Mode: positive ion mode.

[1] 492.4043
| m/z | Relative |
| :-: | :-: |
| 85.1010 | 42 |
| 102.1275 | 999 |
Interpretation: Ion formula probably C30H54NO4+. Estimated probability 0.81. Retention time: 1707 s. Collision energy 30.
Peak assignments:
  85.1010 = C6H13+

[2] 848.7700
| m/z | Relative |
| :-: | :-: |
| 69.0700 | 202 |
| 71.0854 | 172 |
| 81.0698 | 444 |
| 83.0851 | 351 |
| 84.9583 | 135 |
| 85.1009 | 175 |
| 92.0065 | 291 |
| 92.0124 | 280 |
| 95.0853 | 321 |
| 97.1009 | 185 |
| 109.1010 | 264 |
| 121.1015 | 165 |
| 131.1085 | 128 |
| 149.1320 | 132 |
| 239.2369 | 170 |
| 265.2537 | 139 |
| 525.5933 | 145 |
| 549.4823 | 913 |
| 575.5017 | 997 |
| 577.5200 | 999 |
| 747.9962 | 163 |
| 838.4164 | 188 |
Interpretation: Composition C53H102NO6+; not identified further. Likely class: Glycerolipids. Estimated probability 1.00. Retention time: 1707 s. Collision energy 30.
Peak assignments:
  69.0700 = C5H9+
  71.0854 = C5H11+
  81.0698 = C6H9+
  83.0851 = C6H11+
  85.1009 = C6H13+
  95.0853 = C7H11+
  97.1009 = C7H13+
  109.1010 = C8H13+
  121.1015 = C9H13+
  149.1320 = C11H17+
  239.2369 = C16H31O+
  575.5017 = C37H67O4+

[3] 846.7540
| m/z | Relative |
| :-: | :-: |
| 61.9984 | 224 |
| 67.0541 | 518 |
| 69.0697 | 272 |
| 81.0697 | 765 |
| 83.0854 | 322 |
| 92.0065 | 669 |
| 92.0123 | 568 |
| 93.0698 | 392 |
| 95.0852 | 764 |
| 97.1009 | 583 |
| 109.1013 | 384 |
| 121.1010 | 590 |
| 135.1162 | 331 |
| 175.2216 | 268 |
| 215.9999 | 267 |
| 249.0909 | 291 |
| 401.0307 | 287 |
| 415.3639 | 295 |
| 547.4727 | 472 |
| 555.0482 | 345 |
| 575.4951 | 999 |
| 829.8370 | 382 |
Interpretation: Composition C53H100NO6+; not identified further. Likely class: Glycerolipids. Estimated probability 0.99. Retention time: 1707 s. Collision energy 30.
Peak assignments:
  67.0541 = C5H7+
  69.0697 = C5H9+
  81.0697 = C6H9+
  83.0854 = C6H11+
  93.0698 = C7H9+
  95.0852 = C7H11+
  97.1009 = C7H13+
  109.1013 = C8H13+
  121.1010 = C9H13+
  135.1162 = C10H15+

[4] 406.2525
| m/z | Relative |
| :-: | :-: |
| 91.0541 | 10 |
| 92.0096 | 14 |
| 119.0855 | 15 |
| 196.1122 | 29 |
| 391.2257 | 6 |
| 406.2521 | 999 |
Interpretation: Tentatively diAMS, CC(C)(c1ccccc1)c1ccc(Nc2ccc(C(C)(C)c3ccccc3)cc2)cc1 (C30H31N, [M+H]+). Likely class: Benzene and substituted derivatives. Estimated probability 0.68. Retention time: 1708 s. Collision energy 30.
Peak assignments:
  91.0541 = C7H7+
  119.0855 = C9H11+
  196.1122 = C14H14N+
  406.2521 = C30H32N+ (precursor)
Possible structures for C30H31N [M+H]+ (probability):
  0.68 diAMS, CC(C)(c1ccccc1)c1ccc(Nc2ccc(C(C)(C)c3ccccc3)cc2)cc1
  0.32 not listed

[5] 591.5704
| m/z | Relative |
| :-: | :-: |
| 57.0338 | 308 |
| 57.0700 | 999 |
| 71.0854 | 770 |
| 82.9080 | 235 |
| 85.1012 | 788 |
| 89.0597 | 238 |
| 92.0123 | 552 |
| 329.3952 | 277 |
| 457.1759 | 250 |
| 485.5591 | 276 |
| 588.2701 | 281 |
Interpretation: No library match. Tentative formulas, best first: C39H75O3+ 0.85. Under C39H75O3+: fragments: 85.1012 C6H13+, 71.0854 C5H11+, 57.0700 C4H9+, 57.0338 C3H5O+. Retention time: 1708 s. Collision energy 30.

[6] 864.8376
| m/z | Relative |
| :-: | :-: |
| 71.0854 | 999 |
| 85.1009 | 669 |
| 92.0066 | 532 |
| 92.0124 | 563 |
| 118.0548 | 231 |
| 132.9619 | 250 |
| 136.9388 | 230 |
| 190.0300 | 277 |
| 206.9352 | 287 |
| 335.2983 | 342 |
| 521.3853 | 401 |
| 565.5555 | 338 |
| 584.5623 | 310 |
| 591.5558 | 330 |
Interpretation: Ion formula probably C55H110NO5+. Estimated probability 0.78. Retention time: 1710 s. Collision energy 30.
Peak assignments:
  71.0854 = C5H11+
  85.1009 = C6H13+
  565.5555 = C37H73O3+

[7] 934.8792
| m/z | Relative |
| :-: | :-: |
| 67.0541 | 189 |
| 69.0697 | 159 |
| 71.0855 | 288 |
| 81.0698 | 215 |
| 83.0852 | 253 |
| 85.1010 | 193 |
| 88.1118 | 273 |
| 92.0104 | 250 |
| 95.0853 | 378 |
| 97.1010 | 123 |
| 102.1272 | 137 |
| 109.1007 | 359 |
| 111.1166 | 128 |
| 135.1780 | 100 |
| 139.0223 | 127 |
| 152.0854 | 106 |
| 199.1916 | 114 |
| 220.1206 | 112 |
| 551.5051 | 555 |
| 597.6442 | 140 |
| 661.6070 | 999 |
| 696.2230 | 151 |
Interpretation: Composition C59H116NO6+; not identified further. Likely class: Glycerolipids. Estimated probability 1.00. Retention time: 1710 s. Collision energy 30.
Peak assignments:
  67.0541 = C5H7+
  69.0697 = C5H9+
  71.0855 = C5H11+
  81.0698 = C6H9+
  83.0852 = C6H11+
  85.1010 = C6H13+
  95.0853 = C7H11+
  97.1010 = C7H13+
  109.1007 = C8H13+
  111.1166 = C8H15+

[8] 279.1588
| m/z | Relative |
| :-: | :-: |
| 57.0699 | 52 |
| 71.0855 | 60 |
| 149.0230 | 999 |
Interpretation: Tentatively MEHP, CCCCC(CC)COC(=O)c1ccccc1C(=O)O (C16H22O4, [M+H]+). Likely class: Benzene and substituted derivatives. Estimated probability 0.66. Retention time: 1711 s. Collision energy 30.
Peak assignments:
  57.0699 = C4H9+
  71.0855 = C5H11+
  149.0230 = C8H5O3+
Possible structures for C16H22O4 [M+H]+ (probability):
  0.66 MEHP, CCCCC(CC)COC(=O)c1ccccc1C(=O)O
  0.04 Octyl hydrogen phthalate, CCCCCCCCOC(=O)c1ccccc1C(=O)O
  0.30 not listed

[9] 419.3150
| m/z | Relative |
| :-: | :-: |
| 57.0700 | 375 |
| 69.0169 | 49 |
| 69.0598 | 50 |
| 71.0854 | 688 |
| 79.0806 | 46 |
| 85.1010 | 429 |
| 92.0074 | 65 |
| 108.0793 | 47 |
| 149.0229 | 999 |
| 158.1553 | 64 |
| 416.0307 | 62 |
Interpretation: Likely formula C26H42O4 ([M+H]+, ion C26H43O4+). Likely class: Benzene and substituted derivatives. Estimated probability 0.97. Retention time: 1712 s. Collision energy 30.
Peak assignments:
  57.0700 = C4H9+
  71.0854 = C5H11+
  85.1010 = C6H13+
  149.0229 = C8H5O3+
Possible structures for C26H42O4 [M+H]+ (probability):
  0.30 Diisononyl phthalate, CC(C)CCCCCCOC(=O)c1ccccc1C(=O)OCCCCCCC(C)C
  0.05 Bis(3,5,5-trimethylhexyl) phthalate, CC(CCOC(=O)c1ccccc1C(=O)OCCC(C)CC(C)(C)C)CC(C)(C)C
  0.03 bis(2,4-dimethylheptyl) benzene-1,2-dicarboxylate, CCCC(C)CC(C)COC(=O)c1ccccc1C(=O)OCC(C)CC(C)CCC
  0.62 not listed

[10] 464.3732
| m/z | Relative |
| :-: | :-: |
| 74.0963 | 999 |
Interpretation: Ion formula probably C28H50NO4+. Estimated probability 0.78. Retention time: 1712 s. Collision energy 30.
Peak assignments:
  74.0963 = C4H12N+

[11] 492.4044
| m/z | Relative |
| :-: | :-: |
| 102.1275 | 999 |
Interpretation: Ion formula probably C30H54NO4+. Estimated probability 0.81. Retention time: 1713 s. Collision energy 30.

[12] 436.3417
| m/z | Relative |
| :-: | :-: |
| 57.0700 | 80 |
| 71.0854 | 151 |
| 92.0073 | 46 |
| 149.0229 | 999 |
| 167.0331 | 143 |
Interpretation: Likely formula C26H42O4 ([M+NH4]+, ion C26H46NO4+). Likely class: Benzene and substituted derivatives. Estimated probability 0.93. Retention time: 1713 s. Collision energy 30.
Peak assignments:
  57.0700 = C4H9+
  71.0854 = C5H11+
  149.0229 = C8H5O3+
  167.0331 = C8H7O4+
Possible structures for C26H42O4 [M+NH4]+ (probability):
  0.11 Dinonyl phthalate, CCCCCCCCCOC(=O)c1ccccc1C(=O)OCCCCCCCCC
  0.05 Octyl decyl phthalate, CCCCCCCCCCOC(=O)c1ccccc1C(=O)OCCCCCCCC
  0.04 1-O-heptyl 2-O-undecyl benzene-1,2-dicarboxylate, CCCCCCCCCCCOC(=O)c1ccccc1C(=O)OCCCCCCC
  0.03 bis(2-ethylheptyl) benzene-1,2-dicarboxylate, CCCCCC(CC)COC(=O)c1ccccc1C(=O)OCC(CC)CCCCC
  0.77 not listed

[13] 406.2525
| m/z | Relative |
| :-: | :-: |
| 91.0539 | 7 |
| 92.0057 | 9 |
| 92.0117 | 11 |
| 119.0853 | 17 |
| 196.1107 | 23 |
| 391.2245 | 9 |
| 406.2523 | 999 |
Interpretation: Tentatively diAMS, CC(C)(c1ccccc1)c1ccc(Nc2ccc(C(C)(C)c3ccccc3)cc2)cc1 (C30H31N, [M+H]+). Likely class: Benzene and substituted derivatives. Estimated probability 0.68. Retention time: 1714 s. Collision energy 30.
Peak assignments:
  91.0539 = C7H7+
  119.0853 = C9H11+
  196.1107 = C14H14N+
  406.2523 = C30H32N+ (precursor)
Possible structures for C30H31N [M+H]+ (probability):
  0.68 diAMS, CC(C)(c1ccccc1)c1ccc(Nc2ccc(C(C)(C)c3ccccc3)cc2)cc1
  0.32 not listed

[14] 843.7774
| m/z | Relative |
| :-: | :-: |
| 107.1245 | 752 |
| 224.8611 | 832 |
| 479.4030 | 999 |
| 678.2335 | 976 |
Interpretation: Composition C53H104NaO5+; not identified further. Another ion of the same compound would help confirm this. Retention time: 1714 s. Collision energy 30.

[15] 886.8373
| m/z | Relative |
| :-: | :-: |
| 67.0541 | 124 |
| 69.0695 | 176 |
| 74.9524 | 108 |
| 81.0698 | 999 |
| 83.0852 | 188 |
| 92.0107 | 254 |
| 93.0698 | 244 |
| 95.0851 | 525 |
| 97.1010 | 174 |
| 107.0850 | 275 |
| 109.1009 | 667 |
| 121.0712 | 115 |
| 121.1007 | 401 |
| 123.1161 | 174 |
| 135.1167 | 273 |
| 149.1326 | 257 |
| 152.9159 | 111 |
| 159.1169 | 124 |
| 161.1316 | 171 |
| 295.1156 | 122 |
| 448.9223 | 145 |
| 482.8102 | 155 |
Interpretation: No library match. No formula scored well. By mass alone: 161.1316 C12H17+, 159.1169 C12H15+, 149.1326 C11H17+, 135.1167 C10H15+, 123.1161 C9H15+, 121.1007 C9H13+, 109.1009 C8H13+, 107.0850 C8H11+, 97.1010 C7H13+, 95.0851 C7H11+, 93.0698 C7H9+, 83.0852 C6H11+, 81.0698 C6H9+, 69.0695 C5H9+, 67.0541 C5H7+. Retention time: 1715 s. Collision energy 30.

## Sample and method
Organism or sample type: Mus musculus
MS platform: Thermo Q Exactive Orbitrap
Strain: 3T3-L1
Cobalamin: 500 nM
Material: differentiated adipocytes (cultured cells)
Dose: 100 uM
Time: 96 h
Treatment: iso-FA 16:0[D7] tracer
Genotype: Bckdha knockout
Data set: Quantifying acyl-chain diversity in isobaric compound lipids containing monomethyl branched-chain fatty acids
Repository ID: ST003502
